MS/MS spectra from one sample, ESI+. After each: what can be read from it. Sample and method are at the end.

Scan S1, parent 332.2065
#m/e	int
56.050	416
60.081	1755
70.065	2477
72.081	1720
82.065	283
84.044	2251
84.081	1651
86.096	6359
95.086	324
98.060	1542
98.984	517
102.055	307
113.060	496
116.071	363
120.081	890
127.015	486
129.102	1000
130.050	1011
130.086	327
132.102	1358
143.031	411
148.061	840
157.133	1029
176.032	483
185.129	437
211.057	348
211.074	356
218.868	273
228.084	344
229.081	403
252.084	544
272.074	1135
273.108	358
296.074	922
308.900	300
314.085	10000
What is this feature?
Ion C16H30NO6+, likely [M+H]+ of C16H29NO6; structure open. Retention 42 s.
Peak assignments: 148.061 C5H10NO4+; 132.102 C6H14NO2+; 130.050 C5H8NO3+; 120.081 C8H10N+; 113.060 C6H9O2+; 98.060 C5H8NO+; 86.096 C5H12N+; 84.081 C5H10N+; 84.044 C4H6NO+; 72.081 C4H10N+; 70.065 C4H8N+; 60.081 C3H10N+; 56.050 C3H6N+
Structure candidates for C16H29NO6 [M+H]+, most likely first: 3-hydroxyundecanoyl glutamic acid, CCCCCCCCC(O)CC(=O)NC(CCC(=O)O)C(=O)O (in silico) 16%; none of these 84%

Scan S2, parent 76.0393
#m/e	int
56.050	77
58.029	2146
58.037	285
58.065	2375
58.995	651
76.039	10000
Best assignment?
Ion C2H6NO2+, likely [M+H]+ of C2H5NO2; structure open. Retention 39 s.

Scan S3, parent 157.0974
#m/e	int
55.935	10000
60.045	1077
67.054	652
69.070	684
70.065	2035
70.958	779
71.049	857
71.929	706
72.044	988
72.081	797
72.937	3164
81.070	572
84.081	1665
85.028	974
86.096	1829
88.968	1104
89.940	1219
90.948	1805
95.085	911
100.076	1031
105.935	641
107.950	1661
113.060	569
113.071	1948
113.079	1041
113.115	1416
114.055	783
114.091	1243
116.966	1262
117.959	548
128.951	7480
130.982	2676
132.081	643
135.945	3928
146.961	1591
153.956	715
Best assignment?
Ion formula probably C7H13N2O2+. A better scan would help confirm this. Some main peaks are unassigned, so the spectrum may be mixed. Retention 39 s.

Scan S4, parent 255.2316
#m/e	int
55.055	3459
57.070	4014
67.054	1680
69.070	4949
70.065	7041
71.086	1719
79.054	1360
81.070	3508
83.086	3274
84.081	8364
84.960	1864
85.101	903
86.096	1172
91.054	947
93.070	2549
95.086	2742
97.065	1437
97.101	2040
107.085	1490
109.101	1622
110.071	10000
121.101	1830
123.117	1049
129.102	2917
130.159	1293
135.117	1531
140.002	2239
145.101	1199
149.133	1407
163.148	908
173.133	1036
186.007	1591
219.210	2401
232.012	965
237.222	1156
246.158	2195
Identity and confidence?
Losses from the precursor: H2O to 237.222, 2 H2O to 219.210. By mass alone: 123.117 C9H15+, 109.101 C8H13+, 97.101 C7H13+, 97.065 C6H9O+, 95.086 C7H11+, 85.101 C6H13+, 83.086 C6H11+, 81.070 C6H9+, 71.086 C5H11+, 69.070 C5H9+, 67.054 C5H7+, 57.070 C4H9+, 55.055 C4H7+. Retention 38 s.

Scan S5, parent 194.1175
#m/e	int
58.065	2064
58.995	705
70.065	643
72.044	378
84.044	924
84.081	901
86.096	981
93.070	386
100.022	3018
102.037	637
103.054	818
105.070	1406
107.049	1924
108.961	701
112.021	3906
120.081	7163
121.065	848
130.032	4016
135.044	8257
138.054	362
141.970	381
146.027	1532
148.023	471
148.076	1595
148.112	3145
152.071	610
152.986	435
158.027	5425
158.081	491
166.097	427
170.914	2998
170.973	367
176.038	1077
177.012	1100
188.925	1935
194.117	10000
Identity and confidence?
Ion C11H16NO2+, likely [M+H]+ of C11H15NO2; structure open. Retention 39 s.
Peak assignments: 194.117 precursor; 152.071 C8H10NO2+ (loss of C3H6); 148.112 C10H14N+ (loss of CH2O2); 148.076 C9H10NO+ (loss of C2H6O); 138.054 C7H8NO2+ (loss of C4H8); 135.044 C8H7O2+ (loss of C3H9N); 121.065 C8H9O+ (loss of C3H7NO); 120.081 C8H10N+ (loss of C3H6O2); 107.049 C7H7O+ (loss of C4H9NO); 105.070 C8H9+ (loss of C3H7NO2); 103.054 C8H7+ (loss of C3H9NO2); 93.070 C7H9+; 86.096 C5H12N+; 84.081 C5H10N+; 84.044 C4H6NO+; 72.044 C3H6NO+; 70.065 C4H8N+; 58.065 C3H8N+

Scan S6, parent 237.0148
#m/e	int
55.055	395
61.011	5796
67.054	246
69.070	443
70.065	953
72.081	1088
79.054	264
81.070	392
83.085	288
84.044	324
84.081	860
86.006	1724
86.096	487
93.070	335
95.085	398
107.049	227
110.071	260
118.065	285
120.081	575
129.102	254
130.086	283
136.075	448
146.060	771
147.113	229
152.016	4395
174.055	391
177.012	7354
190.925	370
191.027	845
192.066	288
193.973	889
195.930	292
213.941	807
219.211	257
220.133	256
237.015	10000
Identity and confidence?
Tentatively 2-(4,5-dihydro-1,3-thiazol-2-yl)-1,3-benzothiazol-6-ol, Oc1ccc2nc(C3=NCCS3)sc2c1 (C10H8N2OS2, [M+H]+). Likely class: Benzothiazoles. Retention 42 s.
Peak assignments: 237.015 precursor; 191.027 C9H7N2OS+ (loss of CH2S); 177.012 C8H5N2OS+ (loss of C2H4S); 152.016 C7H6NOS+ (loss of C3H3NS); 146.060 C9H8NO+ (loss of CHNS2); 86.006 C3H4NS+; 84.044 C4H6NO+; 61.011 C2H5S+
Structure candidates for C10H8N2OS2 [M+H]+, most likely first: 2-(4,5-dihydro-1,3-thiazol-2-yl)-1,3-benzothiazol-6-ol, Oc1ccc2nc(C3=NCCS3)sc2c1 51%; none of these 49%

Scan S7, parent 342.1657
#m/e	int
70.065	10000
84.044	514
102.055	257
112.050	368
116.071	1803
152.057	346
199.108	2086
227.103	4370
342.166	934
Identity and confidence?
[M+H]+ of C15H23N3O6; probably Pro-Glu-Pro, O=C(O)CCC(NC(=O)C1CCCN1)C(=O)N1CCCC1C(=O)O or a near isomer. Likely class: Polypeptides. Retention 38 s.
Peak assignments: 342.166 precursor; 227.103 C10H15N2O4+; 199.108 C9H15N2O3+; 116.071 C5H10NO2+; 84.044 C4H6NO+; 70.065 C4H8N+
Structure candidates for C15H23N3O6 [M+H]+, most likely first: Pro-Glu-Pro, O=C(O)CCC(NC(=O)C1CCCN1)C(=O)N1CCCC1C(=O)O 72%; none of these 28%

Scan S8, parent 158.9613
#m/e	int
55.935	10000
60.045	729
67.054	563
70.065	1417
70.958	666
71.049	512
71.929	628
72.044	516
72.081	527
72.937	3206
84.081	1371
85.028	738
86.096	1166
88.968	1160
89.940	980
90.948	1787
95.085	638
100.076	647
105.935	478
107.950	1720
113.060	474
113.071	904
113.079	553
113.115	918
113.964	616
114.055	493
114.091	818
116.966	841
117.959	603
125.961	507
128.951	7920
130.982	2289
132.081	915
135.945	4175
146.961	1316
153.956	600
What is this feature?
Reads as inorganic or metal-containing ion. Retention 41 s.

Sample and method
Sample origin: Mus musculus
Acquired on: Q Exactive
Method: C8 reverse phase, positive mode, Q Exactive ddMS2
Material: small intestine tissue
Treatment: uninfected control
Distance from anus: 10 cm
Setting: ileum
Time: 12 days post infection
Health: healthy
Project: Mice GIMap Small-Intestine Positive
MassIVE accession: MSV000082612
